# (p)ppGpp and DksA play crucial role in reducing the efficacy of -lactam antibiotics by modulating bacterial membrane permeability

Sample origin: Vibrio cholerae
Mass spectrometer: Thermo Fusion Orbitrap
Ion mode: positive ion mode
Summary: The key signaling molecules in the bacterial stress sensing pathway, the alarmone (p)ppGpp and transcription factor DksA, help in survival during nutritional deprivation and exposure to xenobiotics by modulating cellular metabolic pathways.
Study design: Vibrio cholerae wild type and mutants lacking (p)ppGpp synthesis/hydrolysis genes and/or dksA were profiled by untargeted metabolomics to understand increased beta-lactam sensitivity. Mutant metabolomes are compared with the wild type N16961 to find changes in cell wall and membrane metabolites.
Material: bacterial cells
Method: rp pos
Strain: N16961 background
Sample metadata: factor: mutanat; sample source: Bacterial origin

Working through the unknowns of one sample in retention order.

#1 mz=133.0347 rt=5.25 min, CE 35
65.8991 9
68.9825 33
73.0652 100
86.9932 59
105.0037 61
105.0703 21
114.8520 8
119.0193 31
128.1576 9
Reads as magnesium adduct ion (MgC3H9O4+). Estimated probability 0.97. The spectrum may be mixed.

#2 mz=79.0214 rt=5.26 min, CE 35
50.0487 7
51.6438 7
56.3424 7
60.5448 6
61.0109 19 C2H5S+ loss of H2O
62.0187 10
63.9981 100
72.1680 7
74.9799 7
79.0217 60 C2H7OS+ (precursor)
[M+H]+ of C2H6OS: Dimethyl sulfoxide, C[S+](C)[O-]. Estimated probability 0.90.
Possible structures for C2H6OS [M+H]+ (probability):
90% Dimethyl sulfoxide, C[S+](C)[O-]
10% not listed

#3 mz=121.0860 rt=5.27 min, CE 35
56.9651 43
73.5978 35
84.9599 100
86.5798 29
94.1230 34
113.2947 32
Likely formula C5H12O3 ([M+H]+, ion C5H13O3+). Some main peaks are unassigned, so the spectrum may be mixed. The spectrum may be mixed.

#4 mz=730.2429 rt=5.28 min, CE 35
120.0450 11 C7H6NO+
148.0397 4 C8H6NO2+
178.0730 100 C7H8N5O+
297.1111 8 C14H13N6O2+
730.2438 12 C30H36N9O13+ (precursor)
Ion formula probably C30H36N9O13+. Class: Carboxylic acids and derivatives. Estimated probability 0.74.

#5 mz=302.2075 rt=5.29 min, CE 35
69.0702 4 C5H9+
72.0812 57 C4H10N+
86.0969 100 C5H12N+
185.1655 57 C10H21N2O+
203.1398 6 C9H19N2O3+ loss of C5H9NO
213.1606 13 C11H21N2O2+ loss of C3H7NO2
Tentatively Ile-Val-Ala, CCC(C)C(N)C(=O)NC(C(=O)NC(C)C(=O)O)C(C)C or a related isomer (C14H27N3O4, [M+H]+). Class: Polypeptides. Estimated probability 0.51.
Possible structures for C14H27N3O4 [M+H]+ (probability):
24% Ile-Val-Ala, CCC(C)C(N)C(=O)NC(C(=O)NC(C)C(=O)O)C(C)C
4% Val-Ile-Ala, CCC(C)C(NC(=O)C(N)C(C)C)C(=O)NC(C)C(=O)O
3% Leu-Val-Ala, CC(C)CC(N)C(=O)NC(C(=O)NC(C)C(=O)O)C(C)C
69% not listed

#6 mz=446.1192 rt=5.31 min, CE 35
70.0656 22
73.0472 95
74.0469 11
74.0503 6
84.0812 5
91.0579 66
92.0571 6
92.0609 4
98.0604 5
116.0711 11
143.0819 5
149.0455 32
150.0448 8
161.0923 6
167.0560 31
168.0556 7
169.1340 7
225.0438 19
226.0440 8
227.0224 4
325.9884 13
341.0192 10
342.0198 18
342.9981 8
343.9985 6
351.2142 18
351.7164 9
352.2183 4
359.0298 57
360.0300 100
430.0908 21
Likely siloxane background ion. Estimated probability 0.95.

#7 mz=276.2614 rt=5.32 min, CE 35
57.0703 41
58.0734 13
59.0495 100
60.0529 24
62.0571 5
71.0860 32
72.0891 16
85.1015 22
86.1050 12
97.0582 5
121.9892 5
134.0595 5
Likely formula C16H34O3 ([M+H]+, ion C16H35O3+). The selected precursor is its M+1 isotope peak. Estimated probability 0.92.

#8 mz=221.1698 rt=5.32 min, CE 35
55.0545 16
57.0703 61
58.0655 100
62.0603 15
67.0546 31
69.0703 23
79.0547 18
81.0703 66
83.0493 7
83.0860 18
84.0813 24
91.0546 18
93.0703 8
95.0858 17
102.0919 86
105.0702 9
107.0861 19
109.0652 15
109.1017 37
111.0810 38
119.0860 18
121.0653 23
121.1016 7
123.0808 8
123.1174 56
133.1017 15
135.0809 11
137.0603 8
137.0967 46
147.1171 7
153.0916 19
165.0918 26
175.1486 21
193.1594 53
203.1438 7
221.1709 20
Likely multiply charged ion. Another ion of the same compound would help confirm this. Estimated probability 0.90. The spectrum may be mixed.

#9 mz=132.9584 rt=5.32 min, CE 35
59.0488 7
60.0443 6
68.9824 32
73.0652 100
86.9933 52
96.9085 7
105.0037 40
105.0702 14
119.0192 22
Formula: undetermined. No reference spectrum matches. The spectrum may be mixed.

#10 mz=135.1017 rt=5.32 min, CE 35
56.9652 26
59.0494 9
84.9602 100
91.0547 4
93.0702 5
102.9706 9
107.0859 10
Ion formula probably C6H15O3+. Some main peaks are unassigned, so the spectrum may be mixed. The spectrum may be mixed.

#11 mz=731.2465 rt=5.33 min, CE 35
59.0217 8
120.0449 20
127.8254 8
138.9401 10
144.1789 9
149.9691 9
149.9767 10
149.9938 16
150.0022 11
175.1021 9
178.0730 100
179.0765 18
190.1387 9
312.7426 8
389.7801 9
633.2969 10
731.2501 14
Ion formula probably C30H36N9O13+. Class: Carboxylic acids and derivatives. The selected precursor is its M+1 isotope peak. Estimated probability 0.73.

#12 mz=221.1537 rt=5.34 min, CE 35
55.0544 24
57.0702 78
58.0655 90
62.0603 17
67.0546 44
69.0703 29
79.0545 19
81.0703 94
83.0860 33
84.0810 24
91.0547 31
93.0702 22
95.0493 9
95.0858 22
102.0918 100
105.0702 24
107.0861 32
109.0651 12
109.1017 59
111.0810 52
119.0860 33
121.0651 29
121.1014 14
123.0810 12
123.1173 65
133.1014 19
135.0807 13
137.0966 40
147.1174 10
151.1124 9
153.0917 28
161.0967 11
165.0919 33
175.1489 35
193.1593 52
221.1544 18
Possibly a dimer of the ion at 111.0810. Precursor loses CO to 193.1593, CH2O2 to 175.1489, C4H8 to 165.0919, C5H8 to 153.0917. Small ions: 165.0919 C10H13O2+, 151.1124 C10H15O+, 147.1174 C11H15+, 137.0966 C9H13O+, 135.0807 C9H11O+, 133.1014 C10H13+, 123.1173 C9H15+, 123.0810 C8H11O+, 121.1014 C9H13+, 121.0651 C8H9O+, 119.0860 C9H11+, 111.0810 C7H11O+, 109.1017 C8H13+, 109.0651 C7H9O+, 107.0861 C8H11+, 105.0702 C8H9+, 95.0858 C7H11+, 95.0493 C6H7O+, 93.0702 C7H9+, 91.0547 C7H7+, 84.0810 C5H10N+, 83.0860 C6H11+, 81.0703 C6H9+, 79.0545 C6H7+, 69.0703 C5H9+, 67.0546 C5H7+, 58.0655 C3H8N+, 57.0702 C4H9+, 55.0544 C4H7+. Often a marker: 91.0547 (benzyl or tropylium), 84.0810 (lysine or pipecolate immonium); isomers are possible. Formula: undetermined. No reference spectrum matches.

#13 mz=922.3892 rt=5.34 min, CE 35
68.0125 16 C3H2NO+
71.0429 17
128.0709 58 C6H10NO2+
138.0555 43 C7H8NO2+
173.0926 100 C7H13N2O3+
186.0765 23 C8H12NO4+
239.1033 28 C11H15N2O4+
262.1402 37 C10H20N3O5+
302.1353 54 C12H20N3O6+
373.1750 16
391.1832 32
402.4057 19
617.1940 20
646.7077 20
719.3102 50 C28H51N2O19+
761.7263 21
922.3925 23 C37H60N7O20+ (precursor)
Likely (NAG)(anNAM)-AemA, CC(=O)NC1C(OC2C3COC(O3)C(NC(C)=O)C2OC(C)C(=O)NC(C)C(=O)NC(CCC(=O)NC(CCCC(N)C(=O)O)C(=O)NC(C)C(=O)O)C(=O)O)OC(CO)C(O)C1O or a close isomer (C37H59N7O20, [M+H]+). Class: Carboxylic acids and derivatives. Estimated probability 0.86.
Possible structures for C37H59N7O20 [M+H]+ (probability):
23% (NAG)(anNAM)-AemA, CC(=O)NC1C(OC2C3COC(O3)C(NC(C)=O)C2OC(C)C(=O)NC(C)C(=O)NC(CCC(=O)NC(CCCC(N)C(=O)O)C(=O)NC(C)C(=O)O)C(=O)O)OC(CO)C(O)C1O
4% CC(=O)NC1C(OC2C3COC(O3)C(NC(C)=O)C2OC(C)C(=O)NC(C)C(=O)NC(CCC(=O)O)C(=O)NC(CCCC(N)C(=O)O)C(=O)NC(C)C(=O)O)OC(CO)C(O)C1O
73% not listed

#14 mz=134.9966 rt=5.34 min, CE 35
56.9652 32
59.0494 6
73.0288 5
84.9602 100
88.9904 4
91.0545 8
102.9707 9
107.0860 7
Reads as calcium adduct ion (CaC2H7O4+). Estimated probability 0.78. The spectrum may be mixed.

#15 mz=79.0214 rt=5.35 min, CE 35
58.5856 8
61.0109 22 C2H5S+ loss of H2O
61.4205 8
61.4549 8
63.9981 100
79.0217 71 C2H7OS+ (precursor)
[M+H]+ of C2H6OS: Dimethyl sulfoxide, C[S+](C)[O-]. Estimated probability 0.90.
Possible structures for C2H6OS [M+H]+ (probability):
90% Dimethyl sulfoxide, C[S+](C)[O-]
10% not listed

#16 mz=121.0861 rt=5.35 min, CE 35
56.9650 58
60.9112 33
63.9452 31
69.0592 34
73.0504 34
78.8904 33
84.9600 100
Likely formula C5H12O3 ([M+H]+, ion C5H13O3+). Some main peaks are unassigned, so the spectrum may be mixed. The spectrum may be mixed.
